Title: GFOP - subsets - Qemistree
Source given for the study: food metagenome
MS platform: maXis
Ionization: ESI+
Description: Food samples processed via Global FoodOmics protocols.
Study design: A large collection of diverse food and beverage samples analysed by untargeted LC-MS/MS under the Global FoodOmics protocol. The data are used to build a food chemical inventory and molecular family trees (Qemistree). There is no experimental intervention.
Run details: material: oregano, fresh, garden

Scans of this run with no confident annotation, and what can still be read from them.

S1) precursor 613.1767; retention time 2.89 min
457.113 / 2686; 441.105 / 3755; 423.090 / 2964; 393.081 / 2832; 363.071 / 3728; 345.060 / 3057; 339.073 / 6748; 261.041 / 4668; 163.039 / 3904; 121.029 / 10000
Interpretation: [M+H]+ of C27H32O16; a weak lead is O=C(CC(=O)c1c(O)c(C2OC(CO)C(O)C(O)C2O)c(O)c(C2OC(CO)C(O)C(O)C2O)c1O)c1ccc(O)cc1 or something close to it. Estimated probability 0.52.
Fragment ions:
  121.029: C7H5O2+
  163.039: C9H7O3+
  339.073: C15H15O9+
  345.060: C17H13O8+
  363.071: C17H15O9+
  393.081: C18H17O10+
  441.105: C19H21O12+
Candidates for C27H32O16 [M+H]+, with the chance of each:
  O=C(CC(=O)c1c(O)c(C2OC(CO)C(O)C(O)C2O)c(O)c(C2OC(CO)C(O)C(O)C2O)c1O)c1ccc(O)cc1 (0.41)
  O=C1CC(O)(c2ccc(O)cc2)Oc2c1c(O)c(C1OC(CO)C(O)C(O)C1O)c(O)c2C1OC(CO)C(O)C(O)C1O (0.14)
  something else (0.45)

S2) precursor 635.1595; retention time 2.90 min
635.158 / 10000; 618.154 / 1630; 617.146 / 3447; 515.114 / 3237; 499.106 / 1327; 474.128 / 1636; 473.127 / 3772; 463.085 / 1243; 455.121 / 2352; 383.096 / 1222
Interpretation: Likely formula C27H32O16 ([M+Na]+, ion C27H32NaO16+).

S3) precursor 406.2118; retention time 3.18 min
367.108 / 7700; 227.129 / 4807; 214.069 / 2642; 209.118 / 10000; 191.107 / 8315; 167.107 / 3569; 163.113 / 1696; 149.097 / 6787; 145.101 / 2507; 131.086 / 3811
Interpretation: By mass alone: 145.101 C11H13+, 131.086 C10H11+.

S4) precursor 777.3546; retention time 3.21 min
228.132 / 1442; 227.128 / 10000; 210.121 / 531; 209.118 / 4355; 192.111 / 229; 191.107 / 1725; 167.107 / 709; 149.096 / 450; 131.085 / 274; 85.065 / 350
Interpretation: Tentative composition C36H57O18+. Estimated probability 0.73.
Fragment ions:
  149.096: C10H13O+
  167.107: C10H15O2+
  191.107: C12H15O2+
  209.118: C12H17O3+
  227.128: C12H19O4+
Candidates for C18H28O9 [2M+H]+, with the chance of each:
  12:4+3O fatty acyl hexoside, O=C(O)CC1CCC(=O)C1CC=CCCOC1OC(CO)C(O)C(O)C1O (0.30)
  CC=CC(CC1C(=O)CCC1CC(=O)O)OC1OC(CO)C(O)C(O)C1O (0.08)
  something else (0.62)

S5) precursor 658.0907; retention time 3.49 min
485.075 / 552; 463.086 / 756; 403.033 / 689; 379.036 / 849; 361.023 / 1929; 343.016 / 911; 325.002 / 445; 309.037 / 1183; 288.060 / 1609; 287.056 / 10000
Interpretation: Formula candidates: C20H29NNaO20S+ (96% of fragment height). The first would be C20H29NO20S as [M+Na]+. Under C20H29NNaO20S+: peaks explained: 379.036 C9H15O16+, 343.016 C9H11O14+.

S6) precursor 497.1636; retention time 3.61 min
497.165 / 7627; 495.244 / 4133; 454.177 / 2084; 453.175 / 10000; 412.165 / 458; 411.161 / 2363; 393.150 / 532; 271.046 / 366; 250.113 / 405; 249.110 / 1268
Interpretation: Likely formula C21H30O12 ([M+Na]+, ion C21H30NaO12+). Estimated probability 0.87.
Fragment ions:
  249.110: C12H18NaO4+
  453.175: C20H30NaO10+ (CO2 lost)
  497.165: C21H30NaO12+ precursor

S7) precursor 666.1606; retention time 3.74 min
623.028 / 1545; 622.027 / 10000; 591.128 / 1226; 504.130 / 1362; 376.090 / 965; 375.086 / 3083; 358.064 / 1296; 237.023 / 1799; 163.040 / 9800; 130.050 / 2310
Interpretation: Mass differences fit C2H5NO2 to 591.128. By mass alone: 130.050 C5H8NO3+.

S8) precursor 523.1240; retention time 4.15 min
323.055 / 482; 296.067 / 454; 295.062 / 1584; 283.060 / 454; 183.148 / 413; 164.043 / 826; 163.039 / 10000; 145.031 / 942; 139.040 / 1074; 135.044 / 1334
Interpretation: Likely formula C27H22O11 ([M+H]+, ion C27H23O11+). Estimated probability 0.78.
Fragment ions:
  135.044: C8H7O2+
  139.040: C7H7O3+
  163.039: C9H7O3+
  283.060: C16H11O5+
  295.062: C17H11O5+
  323.055: C18H11O6+

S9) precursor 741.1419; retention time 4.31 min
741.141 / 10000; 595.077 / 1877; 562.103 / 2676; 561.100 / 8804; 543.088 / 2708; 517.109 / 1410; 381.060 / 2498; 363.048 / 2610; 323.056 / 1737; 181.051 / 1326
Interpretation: [M+Na]+ of C36H30O16; probably Salvianolic acid B, O=C(C=Cc1ccc(O)c2c1C(C(=O)OC(Cc1ccc(O)c(O)c1)C(=O)O)C(c1ccc(O)c(O)c1)O2)OC(Cc1ccc(O)c(O)c1)C(=O)O or a near isomer. Likely class: 2-arylbenzofuran flavonoids. Estimated probability 0.73.
Fragment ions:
  323.056: C18H11O6+
  363.048: C18H12NaO7+
  561.100: C27H22NaO12+
  741.141: C36H30NaO16+ precursor
Candidates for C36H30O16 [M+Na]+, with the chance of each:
  Salvianolic acid B, O=C(C=Cc1ccc(O)c2c1C(C(=O)OC(Cc1ccc(O)c(O)c1)C(=O)O)C(c1ccc(O)c(O)c1)O2)OC(Cc1ccc(O)c(O)c1)C(=O)O (0.38)
  O=C(C=Cc1cc(O)c2c(c1)C(C(=O)OC(Cc1ccc(O)c(O)c1)C(=O)O)C(c1ccc(O)c(O)c1)O2)OC(Cc1ccc(O)c(O)c1)C(=O)O (0.09)
  Rabdosiin, O=C(OC(Cc1ccc(O)c(O)c1)C(=O)O)C1=Cc2cc(O)c(O)cc2C(c2ccc(O)c(O)c2)C1C(=O)OC(Cc1ccc(O)c(O)c1)C(=O)O (0.05)
  Salvianolic acid E, O=C(C=Cc1ccc(O)c(O)c1C(=Cc1ccc(O)c(O)c1)C(=O)OC(Cc1ccc(O)c(O)c1)C(=O)O)OC(Cc1ccc(O)c(O)c1)C(=O)O (0.05)
  something else (0.43)

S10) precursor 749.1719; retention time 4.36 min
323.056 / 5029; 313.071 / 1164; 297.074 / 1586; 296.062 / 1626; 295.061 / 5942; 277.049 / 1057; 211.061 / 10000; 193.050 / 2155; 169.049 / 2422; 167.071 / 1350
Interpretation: [M+H]+ of C37H32O17; a weak lead is COC(=O)C(Cc1cc(O)c(O)c(O)c1)OC(=O)C=Cc1ccc(O)c2c1C(C(=O)OC(Cc1ccc(O)c(O)c1)C(=O)O)C(c1ccc(O)c(O)c1)O2 or something close to it. Estimated probability 0.52.
Fragment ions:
  167.071: C9H11O3+
  169.049: C8H9O4+
  193.050: C10H9O4+
  211.061: C10H11O5+
  295.061: C17H11O5+
  313.071: C17H13O6+
  323.056: C18H11O6+

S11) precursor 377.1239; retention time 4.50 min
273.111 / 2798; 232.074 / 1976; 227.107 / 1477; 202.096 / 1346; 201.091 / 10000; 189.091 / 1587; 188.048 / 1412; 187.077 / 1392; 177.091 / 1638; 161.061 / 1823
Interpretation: Likely formula C19H20O8 ([M+H]+, ion C19H21O8+). Estimated probability 0.77.
Fragment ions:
  177.091: C11H13O2+
  188.048: C11H8O3+•
  189.091: C12H13O2+
  201.091: C13H13O2+
  227.107: C15H15O2+
  232.074: C13H12O4+•

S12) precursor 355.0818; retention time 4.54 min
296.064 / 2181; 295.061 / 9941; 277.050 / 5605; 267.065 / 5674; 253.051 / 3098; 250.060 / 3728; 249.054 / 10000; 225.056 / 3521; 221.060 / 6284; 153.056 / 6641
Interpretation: Tentative composition C19H15O7+. Estimated probability 0.67.
Fragment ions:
  153.056: C8H9O3+
  221.060: C15H9O2+
  225.056: C14H9O3+
  249.054: C16H9O3+
  267.065: C16H11O4+ (C3H4O3 lost)
  277.050: C17H9O4+ (C2H6O3 lost)
  295.061: C17H11O5+ (C2H4O2 lost)

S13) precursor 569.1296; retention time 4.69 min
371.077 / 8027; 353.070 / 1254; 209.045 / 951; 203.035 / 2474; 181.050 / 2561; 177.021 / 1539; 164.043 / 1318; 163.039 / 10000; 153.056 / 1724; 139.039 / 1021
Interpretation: Tentative composition C28H25O13+. Estimated probability 0.66.
Fragment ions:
  139.039: C7H7O3+
  153.056: C8H9O3+
  163.039: C9H7O3+
  181.050: C9H9O4+
  203.035: C11H7O4+
  209.045: C10H9O5+
  371.077: C19H15O8+

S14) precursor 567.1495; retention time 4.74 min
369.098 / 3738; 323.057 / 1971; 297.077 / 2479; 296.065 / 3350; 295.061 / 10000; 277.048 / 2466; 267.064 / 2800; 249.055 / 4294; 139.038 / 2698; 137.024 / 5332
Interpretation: [M+H]+ of C29H26O12; a weak lead is CCOC(=O)C1c2c(C=CC(=O)OC(Cc3ccc(O)c(O)c3)C(=O)O)ccc(O)c2OC1c1ccc(O)c(O)c1 or something close to it. Likely class: 2-arylbenzofuran flavonoids. Estimated probability 0.50.
Fragment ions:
  137.024: C7H5O3+
  249.055: C16H9O3+
  295.061: C17H11O5+
  297.077: C17H13O5+
  323.057: C18H11O6+
  369.098: C20H17O7+
Candidates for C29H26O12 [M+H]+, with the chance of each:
  CCOC(=O)C1c2c(C=CC(=O)OC(Cc3ccc(O)c(O)c3)C(=O)O)ccc(O)c2OC1c1ccc(O)c(O)c1 (0.34)
  Dimethyl Lithospermate, COC(=O)C(Cc1ccc(O)c(O)c1)OC(=O)C=Cc1ccc(O)c2c1C(C(=O)OC)C(c1ccc(O)c(O)c1)O2 (0.19)
  CCOC(=O)C1Oc2c(C=CC(=O)OC(Cc3ccc(O)c(O)c3)C(=O)O)ccc(O)c2C1c1ccc(O)c(O)c1 (0.06)
  something else (0.41)

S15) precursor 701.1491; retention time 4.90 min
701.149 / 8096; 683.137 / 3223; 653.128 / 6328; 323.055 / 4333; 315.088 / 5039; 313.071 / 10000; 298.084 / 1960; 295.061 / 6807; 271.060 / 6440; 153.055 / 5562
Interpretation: Tentative composition C36H29O15+. A better scan would help confirm this. Estimated probability 0.87.
Fragment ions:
  153.055: C8H9O3+
  271.060: C15H11O5+
  295.061: C17H11O5+
  298.084: C17H14O5+•
  313.071: C17H13O6+
  315.088: C17H15O6+
  323.055: C18H11O6+
  653.128: C35H25O13+ (CH4O2 lost)
  701.149: C36H29O15+ precursor
Candidates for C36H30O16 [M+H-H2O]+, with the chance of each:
  Salvianolic acid B, O=C(C=Cc1ccc(O)c2c1C(C(=O)OC(Cc1ccc(O)c(O)c1)C(=O)O)C(c1ccc(O)c(O)c1)O2)OC(Cc1ccc(O)c(O)c1)C(=O)O (0.30)
  something else (0.70)
